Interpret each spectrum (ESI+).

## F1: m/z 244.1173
121.066;999 "C8H9O+"
77.040;538
103.055;320 "C8H7+"
208.098;279 "C11H14NO3+"
91.055;274 "C7H7+"
93.070;242 "C7H9+"
226.108;145 "C11H16NO4+"
100.075;124 "C5H10NO+"
112.076;104 "C6H10NO+"
164.072;95
84.082;84
97.029;79 "C5H5O2+"
51.026;63
124.039;57 "C6H6NO2+"
170.097;56
70.066;53 "C4H8N+"
147.044;48 "C9H7O2+"
196.097;48 "C10H14NO3+"
136.074;45
216.105;44
56.051;42
124.078;39
180.101;36
109.030;35
53.041;33
198.118;31
138.056;31
65.044;29
146.062;28
154.063;26
81.036;25
118.063;25
84.044;24
190.086;23
102.048;22
142.075;21
Annotation: Best ion formula, uncertain: C11H18NO5+. Observed at 111 s.

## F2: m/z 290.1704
173.128;999 "C8H17N2O2+"
86.098;833
187.143;349
60.048;213
128.107;157 "C7H14NO+"
177.089;151 "C9H11N3O+•"
201.126;115 "C12H15N3+•"
69.072;92
101.071;89 "C4H9N2O+"
142.123;82 "C8H16NO+"
74.062;69
87.058;68
189.125;65
143.116;60
159.071;43
86.063;42
230.098;41
272.152;38
56.053;37
58.066;36
231.107;35
126.092;30
70.072;30
192.108;30
155.122;28
199.124;28
84.046;27
215.138;25
156.103;25
244.147;22
164.109;22
70.033;22
79.054;20
110.099;19
105.061;19
68.054;19
Annotation: Best ion formula, uncertain: C12H24N3O5+. This scan alone may not settle the call. Observed at 114 s.

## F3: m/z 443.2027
359.159;999 "C19H23N2O5+"
407.182;413 "C20H27N2O7+"
216.121;259 "C10H18NO4+"
150.089;253
389.166;198 "C17H27NO9+•"
425.192;191 "C20H29N2O8+"
260.095;176
281.146;105
443.201;99 "C20H31N2O9+ precursor"
198.112;78 "C10H16NO3+"
180.100;66
182.115;66
371.157;65
313.156;64 "C18H21N2O3+"
326.121;51
225.122;50 "C11H17N2O3+"
361.170;49
291.135;40 "C15H19N2O4+"
182.080;40 "C9H12NO3+"
72.082;40
313.141;38
136.075;36
242.084;32
123.081;31
207.110;31
165.054;30
218.081;30
154.089;29
298.152;29
164.044;28
198.090;28
159.079;27
262.111;26
214.089;25
359.116;24
361.185;22
Annotation: Ion C20H31N2O9+, likely [M+H]+ of C20H30N2O9; structure open. Observed at 112 s.
Structure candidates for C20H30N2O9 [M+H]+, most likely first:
  10% CC(C)C(NCC1(O)OCC(O)C(O)C1O)C(=O)NC(Cc1ccc(O)cc1)C(=O)O
  6% CC(C)C(NCC(=O)C(O)C(O)C(O)CO)C(=O)NC(Cc1ccc(O)cc1)C(=O)O (in silico)
  84% not listed

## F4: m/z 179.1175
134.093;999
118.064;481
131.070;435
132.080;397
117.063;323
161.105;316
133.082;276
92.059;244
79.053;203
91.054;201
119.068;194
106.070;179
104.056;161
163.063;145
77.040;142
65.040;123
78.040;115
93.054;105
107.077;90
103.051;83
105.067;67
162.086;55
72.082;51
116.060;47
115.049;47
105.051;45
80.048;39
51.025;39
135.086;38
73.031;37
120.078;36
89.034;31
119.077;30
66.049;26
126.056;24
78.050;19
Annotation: Composition C10H15N2O+; not identified further. This ion alone may not settle the call. Much of the strong signal is not assigned to this ion. Observed at 122 s.

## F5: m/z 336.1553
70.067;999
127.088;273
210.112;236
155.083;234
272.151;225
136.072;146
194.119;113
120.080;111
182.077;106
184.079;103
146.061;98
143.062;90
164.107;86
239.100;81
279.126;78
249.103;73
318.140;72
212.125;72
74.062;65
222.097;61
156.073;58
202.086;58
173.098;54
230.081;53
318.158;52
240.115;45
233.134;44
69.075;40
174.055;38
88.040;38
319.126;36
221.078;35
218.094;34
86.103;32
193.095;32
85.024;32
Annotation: Best ion formula, uncertain: C16H22N3O5+. Observed at 114 s.

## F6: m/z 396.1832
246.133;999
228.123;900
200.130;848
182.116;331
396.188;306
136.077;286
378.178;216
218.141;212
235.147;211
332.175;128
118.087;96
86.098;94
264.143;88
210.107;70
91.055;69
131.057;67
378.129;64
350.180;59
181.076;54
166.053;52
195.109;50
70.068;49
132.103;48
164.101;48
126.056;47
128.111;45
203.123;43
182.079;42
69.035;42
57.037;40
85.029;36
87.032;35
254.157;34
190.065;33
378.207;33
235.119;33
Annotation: Fragments with one fitting formula: 118.087 C5H12NO2+, 91.055 C7H7+. Formula: undetermined. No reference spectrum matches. Observed at 105 s.

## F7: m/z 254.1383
167.069;999 "C9H11O3+"
140.108;560 "C8H14NO+"
254.139;336 "C13H20NO4+ precursor"
218.122;257
77.041;248
236.131;207
91.055;181 "C7H7+"
162.090;181 "C10H12NO+"
105.071;154
208.092;151
136.112;151 "C9H14N+"
93.071;140
134.096;120 "C9H12N+"
236.098;114
121.064;113 "C8H9O+"
126.095;113
178.086;106 "C10H12NO2+"
118.068;92
139.038;91
195.114;85
122.061;85 "C7H8NO+"
100.075;85 "C5H10NO+"
67.057;84
130.071;84
136.075;83 "C8H10NO+"
55.020;82
79.056;78
208.119;76
166.122;75 "C10H16NO+"
83.049;74 "C5H7O+"
108.082;72
101.022;71 "C4H5O3+"
107.049;69 "C7H7O+"
148.076;68 "C9H10NO+"
149.060;68 "C9H9O2+"
147.065;67 "C6H11O4+"
Annotation: Ion C13H20NO4+, likely [M+H]+ of C13H19NO4; structure open. Observed at 121 s.
Structure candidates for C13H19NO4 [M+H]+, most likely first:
  20% 4-(morpholin-4-ylmethyl)-5-propylfuran-2-carboxylic acid, CCCc1oc(C(=O)O)cc1CN1CCOCC1
  3% CCCc1oc(C(=O)O)cc1CN1CCC(O)C1 (in silico)
  77% not listed

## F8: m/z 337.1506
128.071;999 "C6H10NO2+"
70.067;863
181.096;812 "C9H13N2O2+"
209.090;597
84.046;314
251.101;303 "C12H15N2O4+"
120.080;277 "C8H10N+"
291.129;179
233.089;155 "C7H13N4O5+"
100.076;152 "C5H10NO+"
273.152;143
205.098;128 "C11H13N2O2+"
203.079;128
146.057;115
147.062;112
207.100;112
211.117;109
319.168;86
71.049;81 "C4H7O+"
319.124;75
319.145;75
175.087;71 "C10H11N2O+"
164.070;69 "C9H10NO2+"
161.110;68
238.084;60
72.084;58
129.063;56
131.057;55
103.055;55 "C8H7+"
226.119;54 "C10H16N3O3+"
320.162;54
69.073;53
121.062;53
82.065;51 "C5H8N+"
110.060;50 "C6H8NO+"
141.058;50
Annotation: Ion C15H21N4O5+, likely [M+H]+ of C15H20N4O5; structure open. Observed at 110 s.

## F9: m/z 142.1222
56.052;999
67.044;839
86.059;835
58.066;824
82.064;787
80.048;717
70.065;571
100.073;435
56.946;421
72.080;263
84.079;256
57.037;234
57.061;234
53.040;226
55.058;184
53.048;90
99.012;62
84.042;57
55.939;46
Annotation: Composition C8H16NO+; not identified further. Much of the strong signal is not assigned to this ion. Observed at 111 s.

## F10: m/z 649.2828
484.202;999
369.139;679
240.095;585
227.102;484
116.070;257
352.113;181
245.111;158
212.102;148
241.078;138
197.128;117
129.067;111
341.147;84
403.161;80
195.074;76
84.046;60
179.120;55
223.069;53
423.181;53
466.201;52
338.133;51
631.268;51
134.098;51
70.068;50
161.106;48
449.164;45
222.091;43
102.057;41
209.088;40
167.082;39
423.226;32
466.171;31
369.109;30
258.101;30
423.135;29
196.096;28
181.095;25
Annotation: Fragments with one fitting formula: 116.070 C5H10NO2+, 84.046 C4H6NO+. Formula: undetermined. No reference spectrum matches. Observed at 116 s.

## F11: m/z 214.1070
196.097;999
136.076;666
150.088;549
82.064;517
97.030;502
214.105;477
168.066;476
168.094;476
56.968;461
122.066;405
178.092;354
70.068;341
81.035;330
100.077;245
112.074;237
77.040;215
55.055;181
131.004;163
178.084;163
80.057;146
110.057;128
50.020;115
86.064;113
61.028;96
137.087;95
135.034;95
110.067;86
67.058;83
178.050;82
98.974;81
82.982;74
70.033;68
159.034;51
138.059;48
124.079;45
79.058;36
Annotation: Ion C10H16NO4+, likely [M+H]+ of C10H15NO4; structure open. Observed at 121 s.

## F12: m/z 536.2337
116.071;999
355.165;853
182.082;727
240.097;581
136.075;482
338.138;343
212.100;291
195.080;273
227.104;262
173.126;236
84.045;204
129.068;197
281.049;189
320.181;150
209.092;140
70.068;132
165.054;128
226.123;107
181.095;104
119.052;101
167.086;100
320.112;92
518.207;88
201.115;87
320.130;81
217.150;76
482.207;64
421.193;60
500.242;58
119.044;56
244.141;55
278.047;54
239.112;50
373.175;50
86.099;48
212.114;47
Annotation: Fragments with one fitting formula: 116.071 C5H10NO2+, 84.045 C4H6NO+. Commonly read as 84.045 (glutamate or glutamine fragment), though other structures fit. Formula: undetermined. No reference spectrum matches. Observed at 108 s.

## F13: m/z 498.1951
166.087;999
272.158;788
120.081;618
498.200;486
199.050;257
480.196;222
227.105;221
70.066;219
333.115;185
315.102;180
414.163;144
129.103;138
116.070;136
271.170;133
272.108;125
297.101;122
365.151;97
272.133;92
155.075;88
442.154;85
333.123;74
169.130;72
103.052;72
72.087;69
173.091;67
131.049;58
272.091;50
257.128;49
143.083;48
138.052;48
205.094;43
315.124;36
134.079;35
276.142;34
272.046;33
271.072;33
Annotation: Fragments with one fitting formula: 129.103 C6H13N2O+, 120.081 C8H10N+, 116.070 C5H10NO2+, 70.066 C4H8N+. Commonly read as 120.081 (phenylalanine immonium), 70.066 (proline immonium), though other structures fit. Formula: undetermined. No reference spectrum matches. Observed at 116 s.

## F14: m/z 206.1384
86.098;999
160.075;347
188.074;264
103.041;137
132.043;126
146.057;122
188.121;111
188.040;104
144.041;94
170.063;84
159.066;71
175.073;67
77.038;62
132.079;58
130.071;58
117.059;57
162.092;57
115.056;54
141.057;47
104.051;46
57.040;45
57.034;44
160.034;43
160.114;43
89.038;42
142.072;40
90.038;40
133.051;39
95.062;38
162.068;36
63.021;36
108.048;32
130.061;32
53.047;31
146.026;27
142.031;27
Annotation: Best ion formula, uncertain: C9H20NO4+. This ion alone may not settle the call. Observed at 108 s.

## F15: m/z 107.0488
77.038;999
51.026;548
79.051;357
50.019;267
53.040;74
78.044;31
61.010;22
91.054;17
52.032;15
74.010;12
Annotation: Best ion formula, uncertain: C7H7O+. May be an in-source fragment. Observed at 119 s.

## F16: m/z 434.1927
211.107;999 "C10H15N2O3+"
269.113;832 "C12H17N2O5+"
120.081;270 "C8H10N+"
166.086;187 "C9H12NO2+"
197.092;143 "C9H13N2O3+"
142.085;114 "C7H12NO2+"
183.113;111 "C9H15N2O2+"
139.087;45 "C7H11N2O+"
114.055;31
223.110;31
140.070;29
208.097;28
169.098;24
103.054;22
56.052;21
185.091;18
149.059;12
82.066;12
131.050;12
128.071;11
86.062;10
Annotation: Best ion formula, uncertain: C21H28N3O7+. Observed at 115 s.

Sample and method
Source given for the study: vinegar
MS platform: Agilent 5977B,  TripleTOF5600
Material: commercial vinegar
Dataset: Comprehensive Metabolomic Comparison of Five Cereal Vinegars Using Non-Targeted and Chemical Isotope Labeling LC-MS Analysis
MassIVE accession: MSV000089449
